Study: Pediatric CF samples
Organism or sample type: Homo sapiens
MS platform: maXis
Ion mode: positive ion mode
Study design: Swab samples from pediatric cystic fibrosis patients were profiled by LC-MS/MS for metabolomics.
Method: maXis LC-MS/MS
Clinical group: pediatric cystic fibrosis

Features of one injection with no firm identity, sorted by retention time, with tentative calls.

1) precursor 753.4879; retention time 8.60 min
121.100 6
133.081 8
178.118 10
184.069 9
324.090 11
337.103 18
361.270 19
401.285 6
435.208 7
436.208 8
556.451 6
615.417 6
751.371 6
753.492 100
Low-mass fragments fit 121.100 C9H13+. Formula: undetermined. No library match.

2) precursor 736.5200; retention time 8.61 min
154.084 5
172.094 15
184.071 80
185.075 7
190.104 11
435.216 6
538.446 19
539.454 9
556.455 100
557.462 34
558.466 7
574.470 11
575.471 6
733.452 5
Precursor loses C6H10O5 to 574.470, C6H12O6 to 556.455. Formula: undetermined. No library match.

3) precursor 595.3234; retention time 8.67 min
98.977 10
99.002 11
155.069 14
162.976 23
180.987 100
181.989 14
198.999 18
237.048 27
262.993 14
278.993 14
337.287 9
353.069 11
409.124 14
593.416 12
Formula: undetermined. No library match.

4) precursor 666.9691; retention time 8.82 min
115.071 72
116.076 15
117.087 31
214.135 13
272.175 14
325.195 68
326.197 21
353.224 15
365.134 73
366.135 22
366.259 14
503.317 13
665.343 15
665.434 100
Formula: undetermined. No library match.

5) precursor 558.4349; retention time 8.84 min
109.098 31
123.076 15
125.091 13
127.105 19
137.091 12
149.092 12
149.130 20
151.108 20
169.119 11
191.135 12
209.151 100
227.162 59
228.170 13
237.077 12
Best ion formula, uncertain: C31H60NO7+. A better scan would help confirm this. Some main peaks are unassigned, so the spectrum may be mixed.

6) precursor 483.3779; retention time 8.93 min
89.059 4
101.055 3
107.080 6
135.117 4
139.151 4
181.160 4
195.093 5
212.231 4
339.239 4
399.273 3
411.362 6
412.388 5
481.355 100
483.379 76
Best ion formula, uncertain: C30H52NaO3+. A better scan would help confirm this.

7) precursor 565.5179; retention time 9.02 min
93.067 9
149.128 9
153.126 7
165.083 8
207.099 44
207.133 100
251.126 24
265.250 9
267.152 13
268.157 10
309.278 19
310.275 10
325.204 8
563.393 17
Best ion formula, uncertain: C36H69O4+. Some main peaks are unassigned, so the spectrum may be mixed.

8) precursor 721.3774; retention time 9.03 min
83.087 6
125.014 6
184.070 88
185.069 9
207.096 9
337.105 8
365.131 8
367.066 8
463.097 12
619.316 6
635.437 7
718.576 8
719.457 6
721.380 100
Formula: undetermined. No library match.

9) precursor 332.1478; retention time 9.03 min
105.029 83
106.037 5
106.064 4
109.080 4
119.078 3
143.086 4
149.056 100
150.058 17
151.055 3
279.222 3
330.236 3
Composition C18H22NO5+; not identified further. A better scan would help confirm this. Some main peaks are unassigned, so the spectrum may be mixed.

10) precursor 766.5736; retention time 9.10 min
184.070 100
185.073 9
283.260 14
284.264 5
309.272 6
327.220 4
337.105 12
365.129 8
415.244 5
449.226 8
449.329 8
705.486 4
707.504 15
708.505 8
Composition C44H81NO7P+; not identified further.

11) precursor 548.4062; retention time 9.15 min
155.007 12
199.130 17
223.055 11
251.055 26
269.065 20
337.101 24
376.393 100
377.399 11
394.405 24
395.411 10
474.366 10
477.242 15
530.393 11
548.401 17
Probably LPE O-24:2, C29H58NO6P, as [M+H]+.

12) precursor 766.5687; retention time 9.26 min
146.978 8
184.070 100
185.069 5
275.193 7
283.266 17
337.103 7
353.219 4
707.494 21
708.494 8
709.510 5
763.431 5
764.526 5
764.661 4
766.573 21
Best ion formula, uncertain: C44H81NO7P+. A better scan would help confirm this.

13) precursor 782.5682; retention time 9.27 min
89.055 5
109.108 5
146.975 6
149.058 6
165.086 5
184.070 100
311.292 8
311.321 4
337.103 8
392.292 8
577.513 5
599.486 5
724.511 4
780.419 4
Best ion formula, uncertain: C44H81NO8P+.

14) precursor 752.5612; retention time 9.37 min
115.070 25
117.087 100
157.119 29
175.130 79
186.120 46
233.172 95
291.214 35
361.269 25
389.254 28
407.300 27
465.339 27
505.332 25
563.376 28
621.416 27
Composition C43H79NO7P+; not identified further. A better scan would help confirm this.

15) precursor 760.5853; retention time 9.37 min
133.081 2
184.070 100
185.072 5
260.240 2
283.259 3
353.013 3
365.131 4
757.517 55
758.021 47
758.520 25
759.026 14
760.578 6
Composition C42H83NO8P+; not identified further. Some main peaks are unassigned, so the spectrum may be mixed.

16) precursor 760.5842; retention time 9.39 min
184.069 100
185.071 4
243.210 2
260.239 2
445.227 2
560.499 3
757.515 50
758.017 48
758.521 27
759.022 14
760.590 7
Composition C42H83NO8P+; not identified further. Some main peaks are unassigned, so the spectrum may be mixed.

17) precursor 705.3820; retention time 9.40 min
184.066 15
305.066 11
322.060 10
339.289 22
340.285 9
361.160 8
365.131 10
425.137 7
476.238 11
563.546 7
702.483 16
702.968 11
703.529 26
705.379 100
Best ion formula, uncertain: C36H58NaO12+. A better scan would help confirm this.

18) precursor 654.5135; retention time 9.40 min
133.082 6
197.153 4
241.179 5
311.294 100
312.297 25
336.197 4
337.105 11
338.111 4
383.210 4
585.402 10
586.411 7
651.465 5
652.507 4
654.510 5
Likely formula C34H68O10 ([M+NH4]+, ion C34H72NO10+). Class: Fatty Acyls. Confidence 0.75.
Possible structures for C34H68O10 [M+NH4]+ (probability): CCCCCCCCCCCCCCCCCC(=O)OCCOCCOCCOCCOCCOCCOCCOCCO, p=38% | CC(C)CCCCCCCCCCCCCCC(=O)OCCOCCOCCOCCOCCOCCOCCOCCO, p=3% | none of these, p=59%
Peak assignments: 654.510: C34H72NO10+ precursor | 311.294: C20H39O2+ | 241.179: C14H25O3+ | 197.153: C12H21O2+

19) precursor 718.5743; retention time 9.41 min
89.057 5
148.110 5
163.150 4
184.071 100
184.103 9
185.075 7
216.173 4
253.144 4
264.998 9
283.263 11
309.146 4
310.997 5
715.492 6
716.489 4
Best ion formula, uncertain: C40H81NO7P+.

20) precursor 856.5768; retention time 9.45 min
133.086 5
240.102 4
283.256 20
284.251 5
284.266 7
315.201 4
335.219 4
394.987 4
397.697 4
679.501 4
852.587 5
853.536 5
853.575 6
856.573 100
Best ion formula, uncertain: C44H83NNaO13+. This ion alone may not settle the call.

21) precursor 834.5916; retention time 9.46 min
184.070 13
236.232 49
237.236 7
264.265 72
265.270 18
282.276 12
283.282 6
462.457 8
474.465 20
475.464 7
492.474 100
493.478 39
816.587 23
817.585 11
Composition C44H84NO13+; not identified further. A better scan would help confirm this.

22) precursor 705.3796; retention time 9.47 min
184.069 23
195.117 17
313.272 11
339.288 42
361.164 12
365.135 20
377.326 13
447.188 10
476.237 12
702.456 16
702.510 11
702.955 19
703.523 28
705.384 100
Formula: undetermined. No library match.

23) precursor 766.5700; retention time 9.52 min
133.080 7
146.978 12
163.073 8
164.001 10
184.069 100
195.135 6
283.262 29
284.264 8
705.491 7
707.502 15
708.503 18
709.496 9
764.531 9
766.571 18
Best ion formula, uncertain: C44H81NO7P+.

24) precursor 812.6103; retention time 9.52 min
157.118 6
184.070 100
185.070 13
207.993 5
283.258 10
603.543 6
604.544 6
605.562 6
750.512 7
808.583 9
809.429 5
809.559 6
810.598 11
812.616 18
Best ion formula, uncertain: C44H88NNaO8P+. Confidence 0.58.
Peak assignments: 812.616: C44H88NNaO8P+ precursor | 604.544: C42H70NO+

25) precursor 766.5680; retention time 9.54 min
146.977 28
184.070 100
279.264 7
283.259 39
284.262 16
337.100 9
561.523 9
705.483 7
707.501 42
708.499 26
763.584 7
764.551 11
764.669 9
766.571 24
Best ion formula, uncertain: C42H82NNaO7P+. A better scan would help confirm this.

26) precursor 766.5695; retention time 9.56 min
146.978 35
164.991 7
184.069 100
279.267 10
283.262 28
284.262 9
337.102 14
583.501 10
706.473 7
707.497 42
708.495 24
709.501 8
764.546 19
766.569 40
Best ion formula, uncertain: C42H82NNaO7P+. Class: Glycerophospholipids. Confidence 0.75.
Peak assignments: 766.569: C42H82NNaO7P+ precursor | 708.495: C38H72NNaO7P+ | 707.497: C39H73NaO7P+ | 283.262: C18H35O2+ | 279.267: C19H35O+ | 164.991: C2H7NaO5P+

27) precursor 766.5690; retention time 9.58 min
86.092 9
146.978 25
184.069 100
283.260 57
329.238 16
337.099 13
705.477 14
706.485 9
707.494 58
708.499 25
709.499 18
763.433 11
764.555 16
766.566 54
Best ion formula, uncertain: C42H82NNaO7P+. A better scan would help confirm this.

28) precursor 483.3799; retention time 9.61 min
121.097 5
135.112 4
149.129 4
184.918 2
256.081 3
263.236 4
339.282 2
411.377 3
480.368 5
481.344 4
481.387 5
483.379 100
Best ion formula, uncertain: C30H52NaO3+. A better scan would help confirm this.

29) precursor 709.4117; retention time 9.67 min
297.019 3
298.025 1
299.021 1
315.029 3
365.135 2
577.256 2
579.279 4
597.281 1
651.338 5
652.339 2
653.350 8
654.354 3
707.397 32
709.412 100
Precursor loses C4H8 to 653.350. Candidate ion formulas, none certain: C36H62NaO12+ (score 0.10, explains 76%). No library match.
